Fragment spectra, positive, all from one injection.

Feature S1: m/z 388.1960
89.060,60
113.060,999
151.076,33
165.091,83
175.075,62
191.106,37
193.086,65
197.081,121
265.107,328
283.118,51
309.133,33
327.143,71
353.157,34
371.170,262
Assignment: C18H30NO8+; most likely C18H26O8 as [M+NH4]+. No structure assigned. (p = 0.79). Elutes at 3.6 min.
Fragment ions: 371.170: C18H27O8+; 327.143: C16H23O7+; 283.118: C14H19O6+; 197.081: C10H13O4+; 193.086: C11H13O3+; 175.075: C11H11O2+; 165.091: C10H13O2+; 113.060: C6H9O2+; 89.060: C4H9O2+

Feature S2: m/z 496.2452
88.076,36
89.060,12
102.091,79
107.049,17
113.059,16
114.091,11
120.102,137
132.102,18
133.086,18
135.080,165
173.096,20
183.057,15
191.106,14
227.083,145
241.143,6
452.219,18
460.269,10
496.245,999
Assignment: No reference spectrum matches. Candidate ion formulas, none certain: C25H39NO7P+ 0.58. Under C25H39NO7P+: peaks explained: 452.219 C23H35NO6P+, 227.083 C11H16O3P+, 191.106 C12H15O2+, 173.096 C12H13O+, 135.080 C9H11O+, 132.102 C6H14NO2+, 120.102 C5H14NO2+, 114.091 C6H12NO+, 113.059 C6H9O2+, 107.049 C7H7O+, 102.091 C5H12NO+, 88.076 C4H10NO+. Elutes at 3.4 min.

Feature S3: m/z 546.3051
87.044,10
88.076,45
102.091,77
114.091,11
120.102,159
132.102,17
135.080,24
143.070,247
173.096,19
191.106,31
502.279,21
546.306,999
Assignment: C30H44NO8+; most likely C30H43NO8 as [M+H]+. No structure assigned. Class: Benzene and substituted derivatives. (p = 0.77). Elutes at 3.5 min.
Fragment ions: 546.306: C30H44NO8+ (precursor); 502.279: C28H40NO7+; 191.106: C12H15O2+; 173.096: C12H13O+; 143.070: C7H11O3+; 135.080: C9H11O+; 132.102: C6H14NO2+; 120.102: C5H14NO2+; 114.091: C6H12NO+; 102.091: C5H12NO+; 88.076: C4H10NO+

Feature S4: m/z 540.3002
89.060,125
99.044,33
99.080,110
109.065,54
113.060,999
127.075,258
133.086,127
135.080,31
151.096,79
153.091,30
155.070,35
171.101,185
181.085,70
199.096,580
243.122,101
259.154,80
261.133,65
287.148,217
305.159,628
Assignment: Ion formula probably C24H46NO12+. (p = 0.71). Elutes at 3.4 min.
Fragment ions: 305.159: C14H25O7+; 287.148: C14H23O6+; 261.133: C12H21O6+; 259.154: C13H23O5+; 243.122: C12H19O5+; 199.096: C10H15O4+; 181.085: C10H13O3+; 171.101: C9H15O3+; 151.096: C6H15O4+; 133.086: C6H13O3+; 127.075: C7H11O2+; 113.060: C6H9O2+; 109.065: C7H9O+; 99.080: C6H11O+; 89.060: C4H9O2+

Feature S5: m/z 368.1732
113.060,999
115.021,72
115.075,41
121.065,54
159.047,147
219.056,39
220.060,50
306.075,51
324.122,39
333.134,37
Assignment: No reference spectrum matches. Candidate ion formulas, none certain: C15H30NO7S+ 0.22. Low-mass fragments fit 121.065 C8H9O+, 113.060 C6H9O2+. Elutes at 3.5 min.

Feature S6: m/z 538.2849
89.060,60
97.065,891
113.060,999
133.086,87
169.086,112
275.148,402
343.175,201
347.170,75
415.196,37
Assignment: C24H44NO12+; most likely C24H40O12 as [M+NH4]+. No structure assigned. (p = 0.86). Elutes at 3.5 min.
Fragment ions: 347.170: C16H27O8+; 343.175: C17H27O7+; 275.148: C13H23O6+; 169.086: C9H13O3+; 133.086: C6H13O3+; 113.060: C6H9O2+; 97.065: C6H9O+; 89.060: C4H9O2+

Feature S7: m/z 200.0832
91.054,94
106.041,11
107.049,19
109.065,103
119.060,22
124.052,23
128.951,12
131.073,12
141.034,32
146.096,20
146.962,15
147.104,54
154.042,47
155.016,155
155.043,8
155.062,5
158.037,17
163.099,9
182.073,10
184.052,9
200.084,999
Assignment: C10H15ClNO+; most likely C10H14ClNO as [M+H]+. No structure assigned. This scan alone may not settle the call. (p = 0.70). Elutes at 3.7 min.
Fragment ions: 200.084: C10H15ClNO+ (precursor); 184.052: C9H11ClNO+; 182.073: C10H13ClN+; 158.037: C7H9ClNO+; 154.042: C8H9ClN+; 147.104: C10H13N+•; 146.096: C10H12N+; 141.034: C7H8ClN+•; 124.052: C4H11ClNO+; 109.065: C7H9O+; 107.049: C7H7O+; 106.041: C4H9ClN+; 91.054: C7H7+

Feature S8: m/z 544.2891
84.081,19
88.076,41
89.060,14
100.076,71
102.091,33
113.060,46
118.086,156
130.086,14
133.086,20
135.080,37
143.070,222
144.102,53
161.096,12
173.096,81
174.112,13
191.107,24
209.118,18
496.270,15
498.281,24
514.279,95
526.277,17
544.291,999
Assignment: Ion formula probably C30H42NO8+. (p = 0.86). Elutes at 3.7 min.
Structure candidates for C30H38O8 [M+NH4]+, most likely first: C=C(C)C(=O)OCC(O)COc1ccc(C(C)(C)c2ccc(OCC(O)COC(=O)C(=C)C)cc2C)cc1, p=20%; none of these, p=80%
Fragment ions: 544.291: C30H42NO8+ (precursor); 526.277: C30H40NO7+; 514.279: C29H40NO7+; 496.270: C29H38NO6+; 209.118: C12H17O3+; 191.107: C12H15O2+; 174.112: C8H16NO3+; 173.096: C12H13O+; 161.096: C11H13O+; 144.102: C7H14NO2+; 143.070: C7H11O3+; 135.080: C9H11O+; 130.086: C6H12NO2+; 118.086: C5H12NO2+; 113.060: C6H9O2+; 102.091: C5H12NO+; 100.076: C5H10NO+; 88.076: C4H10NO+; 84.081: C5H10N+

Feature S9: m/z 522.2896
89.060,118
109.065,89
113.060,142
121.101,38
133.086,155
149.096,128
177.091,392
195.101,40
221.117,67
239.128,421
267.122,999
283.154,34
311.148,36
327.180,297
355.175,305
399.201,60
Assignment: C24H44NO11+; most likely C24H40O11 as [M+NH4]+. No structure assigned. (p = 0.85). Elutes at 3.4 min.
Fragment ions: 327.180: C17H27O6+; 267.122: C14H19O5+; 239.128: C13H19O4+; 221.117: C13H17O3+; 177.091: C11H13O2+; 149.096: C10H13O+; 133.086: C6H13O3+; 113.060: C6H9O2+; 109.065: C7H9O+; 89.060: C4H9O2+

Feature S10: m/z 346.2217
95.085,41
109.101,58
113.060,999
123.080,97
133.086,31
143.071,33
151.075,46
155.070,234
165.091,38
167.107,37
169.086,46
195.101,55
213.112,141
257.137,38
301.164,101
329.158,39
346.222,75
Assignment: Ion formula probably C17H32NO6+. (p = 0.51). Elutes at 3.6 min.
Fragment ions: 346.222: C17H32NO6+ (precursor); 301.164: C15H25O6+; 213.112: C11H17O4+; 169.086: C9H13O3+; 155.070: C8H11O3+; 151.075: C9H11O2+; 123.080: C8H11O+; 113.060: C6H9O2+; 109.101: C8H13+; 95.085: C7H11+

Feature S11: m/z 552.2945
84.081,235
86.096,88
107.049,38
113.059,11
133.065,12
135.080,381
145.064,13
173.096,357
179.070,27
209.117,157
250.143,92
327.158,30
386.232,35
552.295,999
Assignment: C32H42NO7+; most likely C32H41NO7 as [M+H]+. No structure assigned. (p = 0.87). Elutes at 3.7 min.
Fragment ions: 552.295: C32H42NO7+ (precursor); 386.232: C23H32NO4+; 327.158: C20H23O4+; 250.143: C14H20NO3+; 209.117: C12H17O3+; 179.070: C10H11O3+; 173.096: C12H13O+; 135.080: C9H11O+; 107.049: C7H7O+; 86.096: C5H12N+; 84.081: C5H10N+

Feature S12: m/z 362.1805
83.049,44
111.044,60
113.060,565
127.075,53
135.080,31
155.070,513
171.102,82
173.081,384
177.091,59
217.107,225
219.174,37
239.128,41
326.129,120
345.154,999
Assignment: Tentatively 1,4,11,14-tetraoxacycloicosane-5,10,15,20-tetrone, O=C1CCCCC(=O)OCCOC(=O)CCCCC(=O)OCCO1 (C16H24O8, [M+NH4]+). Class: Carboxylic acids and derivatives. (p = 0.51). Elutes at 3.4 min.
Structure candidates for C16H24O8 [M+NH4]+, most likely first: 1,4,11,14-tetraoxacycloicosane-5,10,15,20-tetrone, O=C1CCCCC(=O)OCCOC(=O)CCCCC(=O)OCCO1, p=51%; 1,6,11,16-tetraoxacycloicosane-2,5,12,15-tetrone, O=C1CCC(=O)OCCCCOC(=O)CCC(=O)OCCCCO1, p=3%; none of these, p=46%
Fragment ions: 345.154: C16H25O8+; 239.128: C13H19O4+; 217.107: C10H17O5+; 177.091: C11H13O2+; 173.081: C8H13O4+; 171.102: C9H15O3+; 155.070: C8H11O3+; 127.075: C7H11O2+; 113.060: C6H9O2+; 111.044: C6H7O2+; 83.049: C5H7O+

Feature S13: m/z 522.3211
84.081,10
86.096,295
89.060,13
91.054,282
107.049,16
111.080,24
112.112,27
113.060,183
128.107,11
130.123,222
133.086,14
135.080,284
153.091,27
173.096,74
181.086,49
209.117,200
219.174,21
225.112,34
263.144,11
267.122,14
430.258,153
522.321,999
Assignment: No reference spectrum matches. Candidate ion formulas, none certain: C32H44NO5+ 0.79. Under C32H44NO5+: peaks explained: 430.258 C25H36NO5+, 267.122 C14H19O5+, 225.112 C12H17O4+, 219.174 C15H23O+, 209.117 C12H17O3+, 181.086 C10H13O3+, 173.096 C12H13O+, 153.091 C9H13O2+, 135.080 C9H11O+, 130.123 C7H16NO+, 113.060 C6H9O2+, 112.112 C7H14N+, 111.080 C7H11O+, 107.049 C7H7O+, 91.054 C7H7+, 86.096 C5H12N+. Elutes at 3.6 min.

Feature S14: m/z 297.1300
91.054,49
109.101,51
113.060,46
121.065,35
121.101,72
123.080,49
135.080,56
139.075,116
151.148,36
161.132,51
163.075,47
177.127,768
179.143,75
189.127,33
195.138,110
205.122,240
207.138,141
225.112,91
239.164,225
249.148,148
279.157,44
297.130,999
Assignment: Ion formula probably C13H22NaO6+. This ion alone may not settle the call. (p = 0.69). Elutes at 3.4 min.
Fragment ions: 297.130: C13H22NaO6+ (precursor); 225.112: C12H17O4+; 205.122: C13H17O2+; 195.138: C12H19O2+; 179.143: C12H19O+; 177.127: C12H17O+; 163.075: C10H11O2+; 161.132: C12H17+; 151.148: C11H19+; 139.075: C8H11O2+; 135.080: C9H11O+; 123.080: C8H11O+; 121.101: C9H13+; 121.065: C8H9O+; 113.060: C6H9O2+; 109.101: C8H13+; 91.054: C7H7+

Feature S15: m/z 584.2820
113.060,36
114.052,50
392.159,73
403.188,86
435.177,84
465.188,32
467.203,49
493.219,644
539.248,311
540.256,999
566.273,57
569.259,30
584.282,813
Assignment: Ion formula probably C30H43NNaO9+. This ion alone may not settle the call. (p = 0.51). Elutes at 3.7 min.
Fragment ions: 584.282: C30H43NNaO9+ (precursor); 566.273: C30H41NNaO8+; 539.248: C28H38NNaO8+•; 493.219: C27H34NaO7+; 435.177: C24H28NaO6+; 403.188: C24H28NaO4+; 114.052: C3H9NNaO2+

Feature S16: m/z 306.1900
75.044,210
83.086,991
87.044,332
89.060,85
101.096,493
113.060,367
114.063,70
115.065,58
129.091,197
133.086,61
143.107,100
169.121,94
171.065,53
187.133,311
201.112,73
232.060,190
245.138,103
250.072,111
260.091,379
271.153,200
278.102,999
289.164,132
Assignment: Ion formula probably C14H28NO6+. (p = 0.60). Elutes at 3.5 min.
Fragment ions: 289.164: C14H25O6+; 271.153: C14H23O5+; 245.138: C12H21O5+; 201.112: C10H17O4+; 187.133: C10H19O3+; 169.121: C10H17O2+; 143.107: C8H15O2+; 133.086: C6H13O3+; 129.091: C7H13O2+; 113.060: C6H9O2+; 101.096: C6H13O+; 89.060: C4H9O2+; 87.044: C4H7O2+; 83.086: C6H11+; 75.044: C3H7O2+

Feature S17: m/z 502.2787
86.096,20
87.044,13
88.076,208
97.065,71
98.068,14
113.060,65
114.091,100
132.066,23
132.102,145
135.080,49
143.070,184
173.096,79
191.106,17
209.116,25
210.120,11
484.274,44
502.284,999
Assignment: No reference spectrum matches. Candidate ion formulas, none certain: C28H40NO7+ 0.70. Under C28H40NO7+: main product ions: 209.116 C12H17O3+, 191.106 C12H15O2+, 173.096 C12H13O+, 143.070 C7H11O3+, 135.080 C9H11O+, 113.060 C6H9O2+, 97.065 C6H9O+, 87.044 C4H7O2+. Elutes at 3.6 min.

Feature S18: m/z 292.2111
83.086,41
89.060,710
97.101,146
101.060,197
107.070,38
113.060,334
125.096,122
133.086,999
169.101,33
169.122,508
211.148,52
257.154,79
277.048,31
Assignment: Ion formula probably C14H30NO5+. (p = 0.66). Elutes at 3.6 min.
Fragment ions: 133.086: C6H13O3+; 125.096: C8H13O+; 113.060: C6H9O2+; 101.060: C5H9O2+; 97.101: C7H13+; 89.060: C4H9O2+; 83.086: C6H11+

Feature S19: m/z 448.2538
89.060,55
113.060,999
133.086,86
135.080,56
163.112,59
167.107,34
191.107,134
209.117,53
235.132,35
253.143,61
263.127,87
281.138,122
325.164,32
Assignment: C21H38NO9+; most likely C21H34O9 as [M+NH4]+. No structure assigned. (p = 0.82). Elutes at 3.6 min.
Fragment ions: 253.143: C14H21O4+; 209.117: C12H17O3+; 191.107: C12H15O2+; 163.112: C11H15O+; 135.080: C9H11O+; 133.086: C6H13O3+; 113.060: C6H9O2+; 89.060: C4H9O2+

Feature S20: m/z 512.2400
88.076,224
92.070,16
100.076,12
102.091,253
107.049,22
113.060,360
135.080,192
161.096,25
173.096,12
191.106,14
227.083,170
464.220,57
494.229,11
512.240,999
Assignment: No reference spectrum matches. Candidate ion formulas, none certain: C25H39NO8P+ 0.84. The first would be C25H38NO8P as [M+H]+. Under C25H39NO8P+: main product ions: 464.220 C24H35NO6P+, 227.083 C11H16O3P+, 161.096 C11H13O+, 135.080 C9H11O+, 113.060 C6H9O2+, 107.049 C7H7O+, 102.091 C5H12NO+, 92.070 C3H10NO2+, 88.076 C4H10NO+. Elutes at 3.5 min.

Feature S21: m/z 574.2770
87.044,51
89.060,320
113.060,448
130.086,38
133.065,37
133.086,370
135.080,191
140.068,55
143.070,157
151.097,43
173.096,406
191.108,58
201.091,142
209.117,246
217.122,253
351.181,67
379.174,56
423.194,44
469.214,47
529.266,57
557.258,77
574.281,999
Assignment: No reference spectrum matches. No confident formula. Low-mass fragments fit 143.070 C7H11O3+, 133.086 C6H13O3+, 130.086 C6H12NO2+, 89.060 C4H9O2+, 87.044 C4H7O2+. Often a marker: 133.086 (polyethylene glycol unit), 89.060 (polyethylene glycol unit); isomers are possible. Elutes at 3.7 min.

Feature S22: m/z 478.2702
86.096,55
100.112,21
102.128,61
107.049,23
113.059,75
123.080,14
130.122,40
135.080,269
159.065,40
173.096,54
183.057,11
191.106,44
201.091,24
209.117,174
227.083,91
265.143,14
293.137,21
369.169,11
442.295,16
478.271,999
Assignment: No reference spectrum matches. Candidate ion formulas, none certain: C26H41NO5P+ 0.22. Low-mass fragments fit 102.128 C6H16N+, 100.112 C6H14N+, 86.096 C5H12N+. Often a marker: 86.096 (leucine or isoleucine immonium); isomers are possible. Elutes at 3.7 min.

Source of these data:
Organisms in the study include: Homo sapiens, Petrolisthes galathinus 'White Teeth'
Mass spectrometer: Q Exactive
Study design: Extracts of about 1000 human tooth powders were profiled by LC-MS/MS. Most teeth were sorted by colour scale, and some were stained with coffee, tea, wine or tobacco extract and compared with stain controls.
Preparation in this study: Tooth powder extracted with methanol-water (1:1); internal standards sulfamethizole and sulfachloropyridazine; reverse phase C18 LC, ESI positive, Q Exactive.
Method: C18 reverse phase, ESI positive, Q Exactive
Extract: methanol-water (1:1)
Title: phase2 1000 teeth
